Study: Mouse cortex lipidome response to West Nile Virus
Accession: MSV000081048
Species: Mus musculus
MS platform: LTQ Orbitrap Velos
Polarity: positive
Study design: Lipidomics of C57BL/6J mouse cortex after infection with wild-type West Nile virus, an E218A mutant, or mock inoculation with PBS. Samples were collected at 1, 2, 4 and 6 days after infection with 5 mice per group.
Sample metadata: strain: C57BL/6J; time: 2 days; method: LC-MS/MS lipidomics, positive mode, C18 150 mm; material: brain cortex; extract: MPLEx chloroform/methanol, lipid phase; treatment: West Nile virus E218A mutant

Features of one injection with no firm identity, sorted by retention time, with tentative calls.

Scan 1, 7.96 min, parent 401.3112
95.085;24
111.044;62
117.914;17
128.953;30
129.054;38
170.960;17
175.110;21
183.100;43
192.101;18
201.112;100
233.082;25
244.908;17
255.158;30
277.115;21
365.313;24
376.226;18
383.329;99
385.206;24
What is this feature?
By mass alone: 111.044 C6H7O2+, 95.085 C7H11+. No formula scored well. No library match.

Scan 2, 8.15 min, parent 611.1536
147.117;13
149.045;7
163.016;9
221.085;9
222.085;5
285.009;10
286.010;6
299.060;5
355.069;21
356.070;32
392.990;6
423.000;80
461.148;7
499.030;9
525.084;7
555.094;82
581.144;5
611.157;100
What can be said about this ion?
Losses from the precursor: C4H8 to 555.094. By mass alone: 147.117 C11H15+. No formula scored well. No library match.

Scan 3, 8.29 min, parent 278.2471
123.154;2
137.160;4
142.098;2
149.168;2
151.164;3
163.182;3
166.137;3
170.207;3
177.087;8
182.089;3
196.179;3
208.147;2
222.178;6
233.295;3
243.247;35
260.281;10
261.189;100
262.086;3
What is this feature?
Best ion formula, uncertain: C18H32NO+. Another ion of the same compound would help confirm this. Much of the strong signal is not assigned to this ion.

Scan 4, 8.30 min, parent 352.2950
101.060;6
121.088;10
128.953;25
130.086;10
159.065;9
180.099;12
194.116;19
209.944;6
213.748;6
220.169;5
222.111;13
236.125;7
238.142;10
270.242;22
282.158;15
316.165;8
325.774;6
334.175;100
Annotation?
By mass alone: 130.086 C6H12NO2+, 101.060 C5H9O2+. No formula scored well. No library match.

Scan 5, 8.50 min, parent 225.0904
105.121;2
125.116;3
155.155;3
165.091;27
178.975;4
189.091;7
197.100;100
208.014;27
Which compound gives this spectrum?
Best ion formula, uncertain: C15H13O2+. Much of the strong signal is not assigned to this ion.

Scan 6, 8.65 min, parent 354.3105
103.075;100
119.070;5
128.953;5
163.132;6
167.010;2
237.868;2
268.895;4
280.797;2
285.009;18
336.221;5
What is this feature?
Likely siloxane background ion. This scan alone may not settle the call. Confidence 0.93.

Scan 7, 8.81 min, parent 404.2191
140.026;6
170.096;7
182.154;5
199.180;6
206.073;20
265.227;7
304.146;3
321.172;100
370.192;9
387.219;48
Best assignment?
By mass alone: 170.096 C12H12N+. Ranked ion formulas (unconfirmed): C18H34N3O5S+ 0.14. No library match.

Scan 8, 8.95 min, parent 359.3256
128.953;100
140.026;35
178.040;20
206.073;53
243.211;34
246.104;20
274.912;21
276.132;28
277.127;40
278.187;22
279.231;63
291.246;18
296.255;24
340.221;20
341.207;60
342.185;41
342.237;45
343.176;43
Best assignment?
No formula scored well. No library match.

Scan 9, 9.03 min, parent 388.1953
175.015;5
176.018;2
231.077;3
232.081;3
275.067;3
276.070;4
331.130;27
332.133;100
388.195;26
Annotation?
Losses from the precursor: C4H8 to 332.133. Ranked ion formulas (unconfirmed): C18H30NO8+ 0.40. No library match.

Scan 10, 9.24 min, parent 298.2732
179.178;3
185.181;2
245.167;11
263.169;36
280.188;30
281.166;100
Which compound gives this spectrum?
Best ion formula, uncertain: C18H36NO2+. This scan alone may not settle the call. Much of the strong signal is not assigned to this ion.

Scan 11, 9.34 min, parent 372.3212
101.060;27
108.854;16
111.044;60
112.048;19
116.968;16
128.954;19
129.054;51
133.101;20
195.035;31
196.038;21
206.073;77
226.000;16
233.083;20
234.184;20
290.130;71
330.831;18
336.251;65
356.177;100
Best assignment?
By mass alone: 133.101 C10H13+, 101.060 C5H9O2+. No formula scored well. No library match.

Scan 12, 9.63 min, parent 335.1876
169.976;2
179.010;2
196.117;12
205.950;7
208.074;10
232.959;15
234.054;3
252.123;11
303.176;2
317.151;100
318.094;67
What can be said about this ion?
The ion is C19H28ClN2O+. This scan alone may not settle the call. Much of the strong signal is not assigned to this ion.

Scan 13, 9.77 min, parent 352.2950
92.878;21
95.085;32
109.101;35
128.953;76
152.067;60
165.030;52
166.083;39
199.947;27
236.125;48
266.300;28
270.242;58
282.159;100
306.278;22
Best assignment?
By mass alone: 109.101 C8H13+, 95.085 C7H11+. No formula scored well. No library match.

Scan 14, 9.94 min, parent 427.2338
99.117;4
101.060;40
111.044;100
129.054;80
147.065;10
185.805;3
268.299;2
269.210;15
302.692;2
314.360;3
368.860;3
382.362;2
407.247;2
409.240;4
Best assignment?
By mass alone: 101.060 C5H9O2+. Ranked ion formulas (unconfirmed): C19H41O6P2+ 0.11. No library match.

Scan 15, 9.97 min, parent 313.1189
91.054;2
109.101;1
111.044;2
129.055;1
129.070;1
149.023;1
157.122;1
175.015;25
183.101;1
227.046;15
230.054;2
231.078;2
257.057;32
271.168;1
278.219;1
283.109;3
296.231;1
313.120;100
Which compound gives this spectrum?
Losses from the precursor: C4H8 to 257.057. By mass alone: 111.044 C6H7O2+, 91.054 C7H7+. Ranked ion formulas (unconfirmed): C15H22O5P+ 0.39. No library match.

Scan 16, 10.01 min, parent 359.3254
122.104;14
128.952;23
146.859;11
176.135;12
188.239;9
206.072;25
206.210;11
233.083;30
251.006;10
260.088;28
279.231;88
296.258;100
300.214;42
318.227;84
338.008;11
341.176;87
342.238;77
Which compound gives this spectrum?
Best ion formula, uncertain: C20H43N2O3+. Another ion of the same compound would help confirm this.

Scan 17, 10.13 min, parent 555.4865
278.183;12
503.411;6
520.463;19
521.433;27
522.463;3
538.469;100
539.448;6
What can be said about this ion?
Best ion formula, uncertain: C36H63N2O2+. This scan alone may not settle the call. Much of the strong signal is not assigned to this ion.

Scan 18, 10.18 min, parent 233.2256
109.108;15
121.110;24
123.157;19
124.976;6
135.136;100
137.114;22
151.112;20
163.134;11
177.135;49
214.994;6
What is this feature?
The ion is C17H29+. This scan alone may not settle the call. Much of the strong signal is not assigned to this ion.

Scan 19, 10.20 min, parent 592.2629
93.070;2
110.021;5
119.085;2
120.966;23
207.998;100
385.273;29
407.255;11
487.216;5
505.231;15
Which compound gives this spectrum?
Likely the lipid LPS 22:6 (C28H44NO9P, [M+Na]+). Confidence 0.79.
Assigned peaks: 110.021: C3H5NNaO2+; 207.998: C3H8NNaO6P+; 505.231: C25H39NaO7P+ (C3H5NO2 lost)

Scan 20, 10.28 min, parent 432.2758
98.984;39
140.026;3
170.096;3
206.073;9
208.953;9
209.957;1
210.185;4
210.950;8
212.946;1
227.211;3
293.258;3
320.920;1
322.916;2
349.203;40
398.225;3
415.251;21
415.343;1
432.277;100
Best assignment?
Losses from the precursor: NH3 to 415.251. By mass alone: 170.096 C12H12N+. No formula scored well. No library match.

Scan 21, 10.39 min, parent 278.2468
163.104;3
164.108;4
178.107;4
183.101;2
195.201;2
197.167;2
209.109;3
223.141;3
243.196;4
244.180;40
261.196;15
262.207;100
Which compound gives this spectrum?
The ion is C18H32NO+. This scan alone may not settle the call. Much of the strong signal is not assigned to this ion.

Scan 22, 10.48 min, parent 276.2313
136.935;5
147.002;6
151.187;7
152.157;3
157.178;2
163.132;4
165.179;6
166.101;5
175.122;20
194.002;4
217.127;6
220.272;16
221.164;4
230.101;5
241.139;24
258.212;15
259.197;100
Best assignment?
The ion is C18H30NO+. This scan alone may not settle the call. Much of the strong signal is not assigned to this ion.

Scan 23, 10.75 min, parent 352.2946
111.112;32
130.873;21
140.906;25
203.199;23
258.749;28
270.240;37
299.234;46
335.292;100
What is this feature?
Best ion formula, uncertain: C20H38N3O2+.

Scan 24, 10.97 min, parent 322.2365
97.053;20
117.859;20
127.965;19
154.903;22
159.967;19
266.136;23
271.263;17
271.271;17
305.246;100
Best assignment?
Best ion formula, uncertain: C19H32NO3+.

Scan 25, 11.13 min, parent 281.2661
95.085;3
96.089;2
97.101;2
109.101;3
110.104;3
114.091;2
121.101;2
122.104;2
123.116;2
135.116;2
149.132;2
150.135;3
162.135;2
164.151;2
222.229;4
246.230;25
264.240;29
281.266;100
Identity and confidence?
The ion is C18H34NO+. The selected precursor is its M+1 isotope peak.
